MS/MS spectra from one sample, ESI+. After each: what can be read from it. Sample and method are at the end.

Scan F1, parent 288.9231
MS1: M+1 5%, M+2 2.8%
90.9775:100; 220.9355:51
Likely inorganic or metal-containing ion. RT 371 s. Collision energy 25.

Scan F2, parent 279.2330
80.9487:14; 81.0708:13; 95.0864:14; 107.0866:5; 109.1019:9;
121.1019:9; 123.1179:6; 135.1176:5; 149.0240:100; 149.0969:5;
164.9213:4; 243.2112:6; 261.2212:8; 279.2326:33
Composition C18H31O2+; not identified further. The spectrum may be mixed. RT 371 s. Collision energy 25.

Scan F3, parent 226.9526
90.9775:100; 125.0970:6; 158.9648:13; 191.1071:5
Likely salt cluster ion: C3HO4F3Na3+. The spectrum may be mixed. RT 371 s. Collision energy 25.

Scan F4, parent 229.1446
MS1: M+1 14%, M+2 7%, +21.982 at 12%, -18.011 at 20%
81.0707:10 (C6H9+); 83.0865:6 (C6H11+); 95.0863:8 (C7H11+); 109.0656:6 (C7H9O+); 109.1020:100 (C8H13+);
111.0810:7 (C7H11O+); 119.0862:11 (C9H11+); 123.0808:13 (C8H11O+); 123.1174:4 (C9H15+); 127.0761:4 (C7H11O2+);
137.0605:13; 137.0966:12 (C9H13O+ (C3H8O3 lost)); 147.1176:12 (C11H15+ (CH6O4 lost)); 151.0760:6 (C9H11O2+ (C3H10O2 lost)); 155.1074:13 (C9H15O2+ (C3H6O2 lost));
165.1288:4 (C11H17O+ (CH2O2 + H2O lost)); 169.0871:9 (C9H13O3+ (C3H8O lost)); 173.0814:5 (C8H13O4+ (C4H8 lost)); 173.1181:53 (C9H17O3+ (C3H4O lost)); 187.0964:8;
193.0859:4; 229.1443:93 (precursor)
C12H21O4+; most likely C12H20O4 as [M+H]+. No structure assigned. RT 371 s. Collision energy 25.

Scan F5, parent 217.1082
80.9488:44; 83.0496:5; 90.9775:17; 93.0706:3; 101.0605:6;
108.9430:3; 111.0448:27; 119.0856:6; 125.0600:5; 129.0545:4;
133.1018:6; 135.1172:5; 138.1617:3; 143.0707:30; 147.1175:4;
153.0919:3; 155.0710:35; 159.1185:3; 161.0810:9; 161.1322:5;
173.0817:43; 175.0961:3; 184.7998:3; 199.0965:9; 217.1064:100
Low-mass fragments fit 159.1185 C12H15+, 147.1175 C11H15+, 111.0448 C6H7O2+, 101.0605 C5H9O2+, 93.0706 C7H9+, 83.0496 C5H7O+. The spectrum may be mixed. RT 372 s. Collision energy 25.

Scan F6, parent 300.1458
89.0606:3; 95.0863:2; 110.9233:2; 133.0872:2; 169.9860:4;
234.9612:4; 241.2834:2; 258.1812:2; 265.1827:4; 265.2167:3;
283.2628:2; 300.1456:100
Ion formula probably C14H22NO6+. This spectrum alone may not be enough to confirm it. The spectrum may be mixed. RT 372 s. Collision energy 25.

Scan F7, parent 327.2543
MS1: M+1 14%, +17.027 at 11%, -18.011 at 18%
81.0709:33 (C6H9+); 83.0865:20 (C6H11+); 89.0606:11; 95.0862:37 (C7H11+); 97.1019:25 (C7H13+);
98.9851:55; 99.0813:9 (C6H11O+); 109.1018:31 (C8H13+); 111.1180:13 (C8H15+); 113.0971:8 (C7H13O+);
121.1019:9 (C9H13+); 123.1178:18 (C9H15+); 127.1126:10 (C8H15O+); 129.0555:14 (C6H9O3+); 133.0866:9;
135.1175:12 (C10H15+); 137.1331:14 (C10H17+); 161.1332:9 (C12H17+); 174.9935:14; 207.2123:12 (C15H27+);
217.1968:17 (C16H25+); 225.2226:17 (C15H29O+); 235.2065:16; 271.2279:34; 277.2169:10;
285.2066:11; 295.2270:21; 327.2546:100 (precursor)
Composition C19H35O4+; not identified further. This scan alone may not settle the call. RT 372 s. Collision energy 25.

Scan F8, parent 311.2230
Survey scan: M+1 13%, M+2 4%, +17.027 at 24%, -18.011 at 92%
81.0708:40 (C6H9+); 83.0863:20 (C6H11+); 93.0704:20 (C7H9+); 95.0865:40 (C7H11+); 107.0861:23 (C8H11+);
109.1018:34 (C8H13+); 119.0856:14 (C9H11+); 121.1017:29 (C9H13+); 123.1173:22 (C9H15+); 125.0966:16 (C8H13O+);
131.0862:14 (C10H11+); 133.1017:16 (C10H13+); 135.1170:18 (C10H15+); 137.1327:17 (C10H17+); 141.1276:18 (C9H17O+);
149.0966:18 (C10H13O+); 163.1118:15; 164.9212:73; 167.1074:15 (C10H15O2+); 247.2061:24;
257.1904:14; 265.2177:15 (C17H29O2+ (CH2O2 lost)); 275.2013:100; 279.2336:44; 293.1778:16;
293.2124:87 (C18H29O3+ (H2O lost)); 293.2467:18; 311.2213:22 (precursor)
Composition C18H31O4+; not identified further. RT 372 s. Collision energy 25.

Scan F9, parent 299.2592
81.0707:82 (C6H9+); 83.0866:82 (C6H11+); 93.0706:36 (C7H9+); 95.0865:90 (C7H11+); 97.1018:100 (C7H13+);
107.0859:26 (C8H11+); 109.1018:79 (C8H13+); 111.1176:48 (C8H15+); 119.0860:45 (C9H11+); 121.1021:45 (C9H13+);
123.1174:49 (C9H15+); 133.1017:35 (C10H13+); 135.1171:31 (C10H15+); 141.1282:41 (C9H17O+); 147.1167:32;
155.1436:56 (C10H19O+); 161.1328:43; 163.1490:29 (C12H19+); 164.9215:40; 165.1270:28;
175.1488:49; 189.1653:26; 245.2267:68; 257.1769:93; 263.2002:30;
263.2367:52; 270.9224:42; 299.2598:37 (precursor)
C18H35O3+; most likely C18H34O3 as [M+H]+. No structure assigned. The spectrum may be mixed. RT 373 s. Collision energy 25.
Candidates for C18H34O3 [M+H]+, with the chance of each: FA 18:1+1O, CCCCCCCCC1OC1CCCCCCCC(=O)O 0.11; 10-Oxooctadecanoic acid, CCCCCCCCC(=O)CCCCCCCCC(=O)O 0.05; 12-Oxooctadecanoic acid, CCCCCCC(=O)CCCCCCCCCCC(=O)O 0.04; none of these 0.80

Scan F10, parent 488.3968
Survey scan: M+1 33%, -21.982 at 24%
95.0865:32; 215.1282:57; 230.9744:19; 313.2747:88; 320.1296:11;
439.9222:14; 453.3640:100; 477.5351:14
Composition C27H54NO6+; not identified further. This scan alone may not settle the call. RT 373 s. Collision energy 25.

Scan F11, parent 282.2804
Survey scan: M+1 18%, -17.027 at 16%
81.0708:10 (C6H9+); 83.0866:14 (C6H11+); 90.9777:19; 95.0864:16 (C7H11+); 97.1020:19 (C7H13+);
111.0812:5 (C7H11O+); 111.1175:7 (C8H15+); 114.0924:6 (C6H12NO+); 121.1018:7 (C9H13+); 135.1176:8 (C10H15+);
149.1335:6 (C11H17+); 163.1490:7; 168.0282:6; 214.0074:18; 240.1285:5;
246.2317:6; 247.2435:15 (C18H31+ (H2O + NH3 lost)); 264.2036:9; 265.2542:16 (C18H33O+ (NH3 lost)); 282.2803:100 (precursor)
Composition C18H36NO+; not identified further. RT 373 s. Collision energy 25.

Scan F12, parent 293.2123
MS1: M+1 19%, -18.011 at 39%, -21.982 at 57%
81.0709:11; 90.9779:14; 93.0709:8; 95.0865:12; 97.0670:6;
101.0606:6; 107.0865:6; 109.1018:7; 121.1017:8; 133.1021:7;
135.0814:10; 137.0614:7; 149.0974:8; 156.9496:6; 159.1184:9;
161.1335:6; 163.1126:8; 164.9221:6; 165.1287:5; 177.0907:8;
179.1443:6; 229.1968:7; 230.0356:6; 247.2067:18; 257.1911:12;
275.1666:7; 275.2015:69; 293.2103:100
Losses from the precursor: H2O to 275.2015, 2 H2O to 257.1911, CH2O2 to 247.2067, CH2O2 + H2O to 229.1968. Low-mass fragments fit 165.1287 C11H17O+, 161.1335 C12H17+, 159.1184 C12H15+, 149.0974 C10H13O+, 137.0614 C8H9O2+, 135.0814 C9H11O+, 133.1021 C10H13+, 121.1017 C9H13+, 109.1018 C8H13+, 107.0865 C8H11+, 101.0606 C5H9O2+, 95.0865 C7H11+, 93.0709 C7H9+, 81.0709 C6H9+. RT 374 s. Collision energy 25.

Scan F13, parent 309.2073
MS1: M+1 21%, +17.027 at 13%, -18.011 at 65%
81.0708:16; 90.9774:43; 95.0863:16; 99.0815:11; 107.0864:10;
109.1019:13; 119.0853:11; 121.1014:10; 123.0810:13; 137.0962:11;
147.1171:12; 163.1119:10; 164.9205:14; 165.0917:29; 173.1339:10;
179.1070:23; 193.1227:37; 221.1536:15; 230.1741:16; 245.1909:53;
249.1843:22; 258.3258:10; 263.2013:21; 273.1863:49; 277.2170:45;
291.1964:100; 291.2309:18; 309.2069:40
Ion formula probably C18H29O4+. This spectrum alone may not be enough to confirm it. RT 374 s. Collision energy 25.

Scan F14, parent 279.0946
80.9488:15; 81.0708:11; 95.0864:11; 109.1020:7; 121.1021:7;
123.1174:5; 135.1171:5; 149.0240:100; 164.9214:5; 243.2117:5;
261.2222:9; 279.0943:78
Ion formula probably C18H16OP+. This scan alone may not settle the call. The spectrum may be mixed. RT 374 s. Collision energy 25.

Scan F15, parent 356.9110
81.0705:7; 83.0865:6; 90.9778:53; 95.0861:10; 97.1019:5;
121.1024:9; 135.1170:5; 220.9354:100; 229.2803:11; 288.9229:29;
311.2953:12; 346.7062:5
Low-mass fragments fit 121.1024 C9H13+, 97.1019 C7H13+, 95.0861 C7H11+, 83.0865 C6H11+, 81.0705 C6H9+. RT 374 s. Collision energy 25.

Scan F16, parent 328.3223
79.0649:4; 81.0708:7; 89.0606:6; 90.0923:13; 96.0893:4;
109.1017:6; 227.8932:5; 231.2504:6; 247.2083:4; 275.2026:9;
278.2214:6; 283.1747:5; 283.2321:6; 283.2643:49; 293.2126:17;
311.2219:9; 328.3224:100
Ion formula probably C20H42NO2+. This ion alone may not settle the call. The spectrum may be mixed. RT 374 s. Collision energy 25.

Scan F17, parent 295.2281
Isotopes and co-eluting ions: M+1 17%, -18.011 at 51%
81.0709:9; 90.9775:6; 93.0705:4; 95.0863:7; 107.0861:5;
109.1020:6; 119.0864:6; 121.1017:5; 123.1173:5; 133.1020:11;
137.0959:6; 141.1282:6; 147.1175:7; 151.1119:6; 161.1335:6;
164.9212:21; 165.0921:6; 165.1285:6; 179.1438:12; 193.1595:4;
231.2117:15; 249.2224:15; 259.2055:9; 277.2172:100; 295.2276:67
Composition C18H31O3+; not identified further. RT 375 s. Collision energy 25.

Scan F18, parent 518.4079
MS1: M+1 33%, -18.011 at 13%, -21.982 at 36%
84.0666:8; 104.1081:19; 125.0967:10 (C8H13O+); 130.8395:8; 189.1135:18 (C9H17O4+);
192.1876:9; 227.1294:45 (C12H19O4+); 228.1288:18; 245.1393:58; 313.2739:67;
330.8481:8; 341.2690:14; 459.2488:21; 483.3714:100 (C28H51O6+ (H2O + NH3 lost)); 498.3571:10
Ion formula probably C28H56NO7+. RT 375 s. Collision energy 25.

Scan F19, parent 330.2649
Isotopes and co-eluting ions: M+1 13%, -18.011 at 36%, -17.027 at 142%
81.0710:23 (C6H9+); 83.0863:27 (C6H11+); 90.9776:68; 98.9851:40; 109.1021:34 (C8H13+);
125.0972:23 (C8H13O+); 133.1019:26 (C10H13+); 169.0860:26; 220.9362:70; 244.0472:24;
249.2247:31; 277.2179:66 (C18H29O2+ (2 H2O + NH3 lost)); 295.2282:100 (C18H31O3+ (H2O + NH3 lost))
C18H36NO4+; most likely C18H32O4 as [M+NH4]+. No structure assigned. RT 376 s. Collision energy 25.

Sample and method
Source: Mus musculus
MS platform: Thermo Q Exactive Plus Orbitrap
Sample metadata: treatment: normal diet; method: positive mode, reversed phase C18; material: liver; genotype: LBP overexpression knock-in (LBP KI/KI); time: 16 weeks
Title: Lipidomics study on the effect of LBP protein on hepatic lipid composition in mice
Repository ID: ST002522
